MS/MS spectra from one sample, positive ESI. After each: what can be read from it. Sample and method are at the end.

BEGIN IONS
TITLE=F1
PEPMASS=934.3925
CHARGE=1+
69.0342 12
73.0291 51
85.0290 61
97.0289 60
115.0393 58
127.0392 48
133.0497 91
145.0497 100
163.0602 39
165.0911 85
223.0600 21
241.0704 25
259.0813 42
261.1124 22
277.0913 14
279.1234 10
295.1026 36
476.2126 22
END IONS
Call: Best ion formula, uncertain: C42H64NO22+. It comes off at 4.7 min.

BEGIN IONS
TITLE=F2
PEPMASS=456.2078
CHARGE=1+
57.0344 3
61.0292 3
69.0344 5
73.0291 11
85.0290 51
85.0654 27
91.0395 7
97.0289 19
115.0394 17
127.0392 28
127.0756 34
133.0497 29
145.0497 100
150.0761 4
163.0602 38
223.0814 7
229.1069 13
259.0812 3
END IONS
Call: Ion C18H34NO12+, likely [M+NH4]+ of C18H30O12; structure open. It comes off at 3.5 min.

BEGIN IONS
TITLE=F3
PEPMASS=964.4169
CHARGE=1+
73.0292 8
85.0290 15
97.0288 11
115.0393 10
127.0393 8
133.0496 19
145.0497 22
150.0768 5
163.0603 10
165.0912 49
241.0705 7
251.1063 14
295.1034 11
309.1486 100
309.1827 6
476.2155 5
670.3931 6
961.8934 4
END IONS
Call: Small ions: 163.0603 C6H11O5+, 145.0497 C6H9O4+, 127.0393 C6H7O3+, 115.0393 C5H7O3+, 97.0288 C5H5O2+, 85.0290 C4H5O2+. It comes off at 4.8 min.

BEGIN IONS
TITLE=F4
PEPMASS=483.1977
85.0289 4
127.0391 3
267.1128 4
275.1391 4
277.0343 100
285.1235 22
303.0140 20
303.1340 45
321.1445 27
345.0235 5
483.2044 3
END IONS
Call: Ion C22H31N2O10+, likely [M+H]+ of C22H30N2O10; structure open. This scan alone may not settle the call. It comes off at 1.9 min.

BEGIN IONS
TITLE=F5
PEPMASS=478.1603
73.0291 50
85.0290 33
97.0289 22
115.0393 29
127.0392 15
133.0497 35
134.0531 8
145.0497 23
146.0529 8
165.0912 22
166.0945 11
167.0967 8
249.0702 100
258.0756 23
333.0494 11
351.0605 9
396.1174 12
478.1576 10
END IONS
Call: Small ions: 145.0497 C6H9O4+, 133.0497 C5H9O4+, 127.0392 C6H7O3+, 115.0393 C5H7O3+, 97.0289 C5H5O2+, 85.0290 C4H5O2+, 73.0291 C3H5O2+. It comes off at 4.7 min.

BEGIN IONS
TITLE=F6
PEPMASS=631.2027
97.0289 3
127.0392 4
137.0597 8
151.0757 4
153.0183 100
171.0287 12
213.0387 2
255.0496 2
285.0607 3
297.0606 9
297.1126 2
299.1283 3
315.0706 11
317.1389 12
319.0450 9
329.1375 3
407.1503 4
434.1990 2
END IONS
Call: Ion C31H35O14+, likely [M+H]+ of C31H34O14; structure open. It comes off at 4.2 min.

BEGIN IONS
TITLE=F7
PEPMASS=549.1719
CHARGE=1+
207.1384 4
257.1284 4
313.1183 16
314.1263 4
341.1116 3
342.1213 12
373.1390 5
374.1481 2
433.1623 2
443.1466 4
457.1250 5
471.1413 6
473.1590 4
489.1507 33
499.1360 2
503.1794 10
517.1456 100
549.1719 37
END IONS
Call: Losses from the precursor: CH4O to 517.1456, C2H4O2 to 489.1507. It comes off at 4.3 min.

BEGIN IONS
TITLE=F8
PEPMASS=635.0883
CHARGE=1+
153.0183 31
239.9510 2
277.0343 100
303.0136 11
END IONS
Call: Ion C27H23O18+, likely [M+H]+ of C27H22O18; structure open. It comes off at 2.4 min.
Ranked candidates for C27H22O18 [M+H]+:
- Corilagin, O=C(OC1OC2COC(=O)c3cc(O)c(O)c(O)c3-c3c(cc(O)c(O)c3O)C(=O)OC(C2O)C1O)c1cc(O)c(O)c(O)c1: 0.30
- Strictinin, O=C(OC1OC2COC(=O)c3cc(O)c(O)c(O)c3-c3c(cc(O)c(O)c3O)C(=O)OC2C(O)C1O)c1cc(O)c(O)c(O)c1: 0.09
- O=C(OC(C(=O)CO)C1OC(=O)c2cc(O)c(O)c(O)c2-c2c(cc(O)c(O)c2O)C(=O)OCC1O)c1cc(O)c(O)c(O)c1: 0.03
- something else: 0.58

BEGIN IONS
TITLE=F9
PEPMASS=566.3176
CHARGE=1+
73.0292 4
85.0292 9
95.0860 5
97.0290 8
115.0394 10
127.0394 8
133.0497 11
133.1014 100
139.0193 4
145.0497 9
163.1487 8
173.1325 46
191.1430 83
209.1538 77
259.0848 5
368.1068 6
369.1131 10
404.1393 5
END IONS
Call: Ion C26H48NO12+, likely [M+NH4]+ of C26H44O12; structure open. It comes off at 4.0 min.

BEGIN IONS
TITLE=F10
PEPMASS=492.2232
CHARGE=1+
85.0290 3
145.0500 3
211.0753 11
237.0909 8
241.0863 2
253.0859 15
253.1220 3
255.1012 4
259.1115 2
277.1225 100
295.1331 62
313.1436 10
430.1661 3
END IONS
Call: Ion C25H34NO9+, likely [M+NH4]+ of C25H30O9; structure open. Some main peaks are unassigned, so the spectrum may be mixed. It comes off at 4.4 min.

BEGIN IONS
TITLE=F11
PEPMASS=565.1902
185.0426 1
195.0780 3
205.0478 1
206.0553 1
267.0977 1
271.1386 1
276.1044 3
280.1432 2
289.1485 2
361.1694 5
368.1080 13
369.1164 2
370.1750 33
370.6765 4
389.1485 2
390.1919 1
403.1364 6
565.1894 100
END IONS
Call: Ion formula C25H34NaO13+; adduct and structure open. This scan alone may not settle the call. It comes off at 3.7 min.

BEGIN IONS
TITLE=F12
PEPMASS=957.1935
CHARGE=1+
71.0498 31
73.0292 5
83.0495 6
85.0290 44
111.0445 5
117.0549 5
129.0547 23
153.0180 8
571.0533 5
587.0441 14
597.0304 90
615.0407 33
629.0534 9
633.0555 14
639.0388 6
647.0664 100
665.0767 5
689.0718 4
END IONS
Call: Small ions: 129.0547 C6H9O3+, 111.0445 C6H7O2+, 85.0290 C4H5O2+, 83.0495 C5H7O+, 71.0498 C4H7O+. It comes off at 4.3 min.

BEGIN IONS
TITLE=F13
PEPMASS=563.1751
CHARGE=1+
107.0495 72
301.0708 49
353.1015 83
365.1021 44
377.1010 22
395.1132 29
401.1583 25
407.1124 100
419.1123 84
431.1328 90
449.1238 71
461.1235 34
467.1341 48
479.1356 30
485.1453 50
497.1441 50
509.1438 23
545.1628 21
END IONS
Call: Ion formula C27H31O13+; adduct and structure open. It comes off at 4.4 min.

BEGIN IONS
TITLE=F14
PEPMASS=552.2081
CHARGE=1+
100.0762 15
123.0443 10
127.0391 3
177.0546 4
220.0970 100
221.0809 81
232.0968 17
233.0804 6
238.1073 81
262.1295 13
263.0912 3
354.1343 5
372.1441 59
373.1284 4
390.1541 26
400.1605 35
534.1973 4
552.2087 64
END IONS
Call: Ion C26H34NO12+, likely [M+H]+ of C26H33NO12; structure open. It comes off at 1.9 min.

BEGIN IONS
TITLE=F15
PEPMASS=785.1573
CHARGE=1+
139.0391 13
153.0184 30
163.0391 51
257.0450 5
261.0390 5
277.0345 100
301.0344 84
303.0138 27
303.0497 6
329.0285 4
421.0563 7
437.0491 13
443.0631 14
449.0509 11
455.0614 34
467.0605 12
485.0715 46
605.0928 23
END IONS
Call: Ion C36H33O20+, likely [M+H]+ of C36H32O20; structure open. It comes off at 3.7 min.
Ranked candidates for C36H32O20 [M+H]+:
- Desgalloyl theaflavonin, O=c1c(OC2OC(CO)C(O)C(O)C2O)c(-c2cc(O)c(O)c(O)c2-c2c(C3Oc4cc(O)cc(O)c4CC3O)cc(O)c(O)c2O)oc2cc(O)cc(O)c12: 0.34
- something else: 0.66

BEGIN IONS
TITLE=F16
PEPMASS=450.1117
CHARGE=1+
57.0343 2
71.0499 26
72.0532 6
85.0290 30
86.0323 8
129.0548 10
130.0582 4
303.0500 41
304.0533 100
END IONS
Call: Best ion formula, uncertain: C21H21O11+. What was isolated is the M+1 isotope of that ion. It comes off at 4.8 min.

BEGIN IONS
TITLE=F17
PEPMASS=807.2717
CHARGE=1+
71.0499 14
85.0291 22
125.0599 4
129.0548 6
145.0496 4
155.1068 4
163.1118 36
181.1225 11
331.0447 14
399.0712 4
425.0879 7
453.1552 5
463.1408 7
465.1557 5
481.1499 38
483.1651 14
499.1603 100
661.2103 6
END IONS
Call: Best ion formula, uncertain: C38H47O19+. It comes off at 4.8 min.

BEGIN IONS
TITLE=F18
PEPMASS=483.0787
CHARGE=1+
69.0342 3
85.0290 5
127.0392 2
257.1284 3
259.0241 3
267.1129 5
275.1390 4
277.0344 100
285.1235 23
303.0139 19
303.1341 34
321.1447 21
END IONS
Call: Ion formula C20H19O14+; adduct and structure open. This scan alone may not settle the call. It comes off at 1.9 min.

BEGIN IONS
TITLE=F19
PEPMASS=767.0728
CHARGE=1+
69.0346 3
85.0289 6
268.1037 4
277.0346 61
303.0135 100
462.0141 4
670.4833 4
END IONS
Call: Best ion formula, uncertain: C34H23O21+. It comes off at 2.1 min.

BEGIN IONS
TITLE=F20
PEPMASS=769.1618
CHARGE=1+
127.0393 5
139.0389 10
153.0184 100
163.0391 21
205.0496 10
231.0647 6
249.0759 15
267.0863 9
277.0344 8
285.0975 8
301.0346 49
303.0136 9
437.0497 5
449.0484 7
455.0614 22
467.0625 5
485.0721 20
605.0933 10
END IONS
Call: Small ions: 127.0393 C6H7O3+. It comes off at 3.9 min.

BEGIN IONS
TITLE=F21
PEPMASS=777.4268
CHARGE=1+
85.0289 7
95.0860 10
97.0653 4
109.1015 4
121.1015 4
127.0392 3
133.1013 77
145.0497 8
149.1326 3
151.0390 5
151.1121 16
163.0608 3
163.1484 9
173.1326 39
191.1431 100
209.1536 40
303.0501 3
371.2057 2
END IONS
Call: Small ions: 173.1326 C13H17+, 163.1484 C12H19+, 151.1121 C10H15O+, 145.0497 C6H9O4+, 133.1013 C10H13+, 95.0860 C7H11+, 85.0289 C4H5O2+. It comes off at 4.2 min.

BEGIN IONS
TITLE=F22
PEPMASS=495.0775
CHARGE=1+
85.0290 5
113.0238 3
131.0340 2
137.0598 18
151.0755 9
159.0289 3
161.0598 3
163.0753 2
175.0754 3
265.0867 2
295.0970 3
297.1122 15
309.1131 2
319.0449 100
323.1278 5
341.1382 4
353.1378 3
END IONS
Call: Ion formula C21H19O14+; adduct and structure open. It comes off at 4.7 min.

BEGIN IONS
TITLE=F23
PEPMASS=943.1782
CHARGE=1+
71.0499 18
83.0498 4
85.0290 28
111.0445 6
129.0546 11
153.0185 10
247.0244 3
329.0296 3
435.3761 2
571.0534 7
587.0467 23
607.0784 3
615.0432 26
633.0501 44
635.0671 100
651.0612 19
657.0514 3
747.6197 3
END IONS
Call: Small ions: 153.0185 C7H5O4+, 129.0546 C6H9O3+, 111.0445 C6H7O2+, 85.0290 C4H5O2+. It comes off at 4.0 min.

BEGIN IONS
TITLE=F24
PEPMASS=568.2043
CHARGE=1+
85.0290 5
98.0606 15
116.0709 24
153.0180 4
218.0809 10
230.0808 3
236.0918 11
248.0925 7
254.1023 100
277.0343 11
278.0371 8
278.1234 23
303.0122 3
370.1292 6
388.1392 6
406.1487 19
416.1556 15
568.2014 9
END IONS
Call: Best ion formula, uncertain: C26H34NO13+. Another ion of the same compound would help confirm this. It comes off at 1.9 min.

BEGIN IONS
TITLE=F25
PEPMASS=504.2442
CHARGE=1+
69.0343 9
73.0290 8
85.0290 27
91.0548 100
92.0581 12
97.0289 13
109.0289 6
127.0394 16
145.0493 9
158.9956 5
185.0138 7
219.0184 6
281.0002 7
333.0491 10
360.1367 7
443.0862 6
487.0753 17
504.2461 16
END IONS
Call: Best ion formula, uncertain: C23H38NO11+. Another ion of the same compound would help confirm this. It comes off at 4.8 min.

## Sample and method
Species: Betula papyrifera
Mass spectrometer: Orbitrap Fusion
Setting: botanical garden, adult live plants
Material: leaf
Title: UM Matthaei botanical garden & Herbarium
